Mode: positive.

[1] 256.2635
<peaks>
57.0707:5 "C4H9+"
69.0706:1 "C5H9+"
71.0863:2 "C5H11+"
74.0607:2 "C3H8NO+"
83.0861:1 "C6H11+"
88.0762:10 "C4H10NO+"
100.0760:1 "C5H10NO+"
102.0918:5 "C5H12NO+"
116.1072:2 "C6H14NO+"
130.1231:1 "C7H16NO+"
256.2633:100 "C16H34NO+ (precursor)"
</peaks>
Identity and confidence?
Likely Palmitamide, CCCCCCCCCCCCCCCC(N)=O or a close isomer (C16H33NO, [M+H]+).
Structure candidates for C16H33NO [M+H]+, most likely first: Palmitamide, CCCCCCCCCCCCCCCC(N)=O: 88%; other: 12%

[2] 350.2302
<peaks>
81.0191:29 "CH5O4+"
94.0266:8 "C3H5NNaO+"
165.1125:2
180.0997:2
191.1043:7 "C10H16NaO2+"
194.1155:12 "C9H17NNaO2+"
198.9232:2
220.1306:11 "C11H19NNaO2+"
224.1265:2
236.1259:3
262.1412:69 "C13H21NNaO3+ (loss of C5H12O)"
321.2860:2
332.2182:3
350.2301:100 "C18H33NNaO4+ (precursor)"
</peaks>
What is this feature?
C18H33NNaO4+; most likely C18H33NO4 as [M+Na]+. No structure assigned.
Structure candidates for C18H33NO4 [M+Na]+, most likely first: CCCCCC=CCC(=CCCCCCCCC(=O)O)N(O)O: 7%; 9-hydroxy-10-nitrooctadec-12-enal, CCCCCC=CCC(C(O)CCCCCCCC=O)[N+](=O)[O-]: 5%; other: 88%

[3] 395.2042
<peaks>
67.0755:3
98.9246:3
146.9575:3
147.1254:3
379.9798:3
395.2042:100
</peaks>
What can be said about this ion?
Composition C19H32NaO7+; not identified further. This ion alone may not settle the call.

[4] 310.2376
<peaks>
69.0709:4
71.0862:8 "C5H11+"
79.0550:3
97.1019:4 "C7H13+"
99.0808:7 "C6H11O+"
107.0855:4 "C8H11+"
170.1176:7 "C9H16NO2+"
177.1269:4 "C12H17O+"
275.2022:6
292.1936:4
292.2267:100 "C18H30NO2+ (loss of H2O)"
293.2108:63 "C18H29O3+ (loss of NH3)"
293.2410:5
</peaks>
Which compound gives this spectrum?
Composition C18H32NO3+; not identified further. This scan alone may not settle the call.

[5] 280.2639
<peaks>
57.0707:38 "C4H9+"
67.0550:44 "C5H7+"
69.0705:36 "C5H9+"
81.0705:97 "C6H9+"
83.0862:52 "C6H11+"
93.0703:33 "C7H9+"
95.0860:93 "C7H11+"
109.1016:56 "C8H13+"
114.0916:24 "C6H12NO+"
123.1173:28 "C9H15+"
137.1323:29 "C10H17+"
245.2260:100 "C18H29+ (loss of H2O + NH3)"
263.2363:97
280.2631:98 "C18H34NO+ (precursor)"
</peaks>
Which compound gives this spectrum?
A weak lead: FA 18:2 amide, C18H33NO, [M+H]+.

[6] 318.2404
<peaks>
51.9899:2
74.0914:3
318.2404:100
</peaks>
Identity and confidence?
Composition C18H33NNaO2+; not identified further. This ion alone may not settle the call.

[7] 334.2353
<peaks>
73.9677:1
194.1151:6 "C9H17NNaO2+"
208.1308:1 "C10H19NNaO2+"
322.0948:1
334.2353:100 "C18H33NNaO3+ (precursor)"
</peaks>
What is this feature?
Best ion formula, uncertain: C18H33NNaO3+.

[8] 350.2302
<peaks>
81.0191:19 "CH5O4+"
81.9017:6
94.0268:6 "C3H5NNaO+"
94.8985:5
173.9633:5
194.1155:14 "C9H17NNaO2+"
262.1414:100 "C13H21NNaO3+ (loss of C5H12O)"
350.2303:88 "C18H33NNaO4+ (precursor)"
</peaks>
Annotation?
C18H33NNaO4+; most likely C18H33NO4 as [M+Na]+. No structure assigned.
Structure candidates for C18H33NO4 [M+Na]+, most likely first: CCCCCC=CCC(=CCCCCCCCC(=O)O)N(O)O: 7%; 9-hydroxy-10-nitrooctadec-12-enal, CCCCCC=CCC(C(O)CCCCCCCC=O)[N+](=O)[O-]: 5%; other: 88%

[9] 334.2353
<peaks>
81.0192:16
94.0269:2 "C3H5NNaO+"
99.8695:2
165.1123:3
194.1150:35 "C9H17NNaO2+"
243.9107:2
246.1462:6 "C13H21NNaO2+ (loss of C5H12O)"
266.1777:2
316.2242:14
334.2351:100 "C18H33NNaO3+ (precursor)"
</peaks>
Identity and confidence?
Best ion formula, uncertain: C18H33NNaO3+.

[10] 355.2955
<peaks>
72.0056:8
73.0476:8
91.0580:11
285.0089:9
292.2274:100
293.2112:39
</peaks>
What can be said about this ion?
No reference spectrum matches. Candidate ion formulas, none certain: C20H39N2O3+ 0.29.

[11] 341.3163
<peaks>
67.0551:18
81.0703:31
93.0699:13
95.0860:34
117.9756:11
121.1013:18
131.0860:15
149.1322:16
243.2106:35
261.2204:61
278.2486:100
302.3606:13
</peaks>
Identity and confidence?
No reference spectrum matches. Formula: undetermined. Fragments with one fitting formula: 131.0860 C10H11+, 121.1013 C9H13+, 95.0860 C7H11+, 93.0699 C7H9+, 81.0703 C6H9+.

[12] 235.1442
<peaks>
72.0816:11 "C4H10N+"
89.1080:10 "C4H13N2+"
115.0867:3
119.0495:3
147.0441:100 "C9H7O2+ coumaroyl acylium"
218.1177:24 "C13H16NO2+ (loss of NH3)"
235.1446:17 "C13H19N2O2+ (precursor)"
</peaks>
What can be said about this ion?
Likely Coumaroyl putrescin, NCCCCNC(=O)C=Cc1ccc(O)cc1 (C13H18N2O2, [M+H]+). Likely class: Cinnamic acids and derivatives.
Structure candidates for C13H18N2O2 [M+H]+, most likely first: Coumaroyl putrescin, NCCCCNC(=O)C=Cc1ccc(O)cc1: 90%; other: 10%

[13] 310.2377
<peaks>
55.0551:2
67.0550:4 "C5H7+"
71.0863:11 "C5H11+"
79.0549:3
81.0705:4 "C6H9+"
99.0806:6 "C6H11O+"
107.0861:4
125.0963:3
163.1118:2
165.1268:3
170.1173:8 "C9H16NO2+"
275.1998:7
292.2271:100 "C18H30NO2+ (loss of H2O)"
293.2110:61 "C18H29O3+ (loss of NH3)"
</peaks>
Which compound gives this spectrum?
Best ion formula, uncertain: C18H32NO3+. This spectrum alone may not be enough to confirm it.

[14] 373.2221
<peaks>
85.0290:8 "C4H5O2+"
95.0863:5 "C7H11+"
109.1017:8 "C8H13+"
111.0811:6 "C7H11O+"
119.0859:8 "C9H11+"
123.0811:5 "C8H11O+"
133.1014:9 "C10H13+"
135.1169:12 "C10H15+"
137.0961:13 "C9H13O+"
145.0498:3
149.1324:4 "C11H17+"
175.1480:20 "C13H19+"
193.1585:15 "C13H21O+"
211.1693:100 "C13H23O2+"
</peaks>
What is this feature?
[M+H]+ of C19H32O7; a weak lead is CC1=C(CCC(C)OC2OC(CO)C(O)C(O)C2O)C(C)(C)CC(=O)C1 or something close to it. Likely class: Fatty Acyls.
Structure candidates for C19H32O7 [M+H]+, most likely first: CC1=C(CCC(C)OC2OC(CO)C(O)C(O)C2O)C(C)(C)CC(=O)C1: 54%; other: 46%

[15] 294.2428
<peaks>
67.0549:40 "C5H7+"
79.0548:21 "C6H7+"
81.0705:39 "C6H9+"
93.0704:40 "C7H9+"
95.0860:17 "C7H11+"
105.0703:17 "C8H9+"
107.0859:59 "C8H11+"
109.1012:29 "C8H13+"
135.1171:20 "C10H15+"
161.1323:27 "C12H17+"
165.1276:24 "C11H17O+"
170.1172:91 "C9H16NO2+"
277.2156:100
294.2442:28 "C18H32NO2+ (precursor)"
</peaks>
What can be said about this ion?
Composition C18H32NO2+; not identified further. Possibly formed in the source.

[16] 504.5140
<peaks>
55.0551:10 "C4H7+"
56.0573:5
57.0708:9 "C4H9+"
67.0550:9 "C5H7+"
69.0706:14 "C5H9+"
71.0863:6 "C5H11+"
81.0705:17 "C6H9+"
83.0862:14 "C6H11+"
95.0860:21 "C7H11+"
97.1018:11 "C7H13+"
109.1017:12 "C8H13+"
256.2638:10 "C16H34NO+"
266.2842:72 "C18H36N+"
504.5139:100 "C34H66NO+ (precursor)"
</peaks>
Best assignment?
[M+H]+ of C34H65NO; a weak lead is N-[(9Z,12Z)-octadeca-9,12-dienyl]hexadecanamide, CCCCCC=CCC=CCCCCCCCCNC(=O)CCCCCCCCCCCCCCC or something close to it.
Structure candidates, most likely first: N-[(9Z,12Z)-octadeca-9,12-dienyl]hexadecanamide, CCCCCC=CCC=CCCCCCCCCNC(=O)CCCCCCCCCCCCCCC as [M+H]+: 54%; N-[(Z)-18-hydroxyoctadec-9-enyl]hexadecanamide, CCCCCCCCCCCCCCCC(=O)NCCCCCCCCC=CCCCCCCCCO as [M+H-H2O]+: 5%; N-[(E,2S,3R)-3-hydroxyoctadec-4-en-2-yl]hexadecanamide, CCCCCCCCCCCCCC=CC(O)C(C)NC(=O)CCCCCCCCCCCCCCC as [M+H-H2O]+: 4%; other: 37%
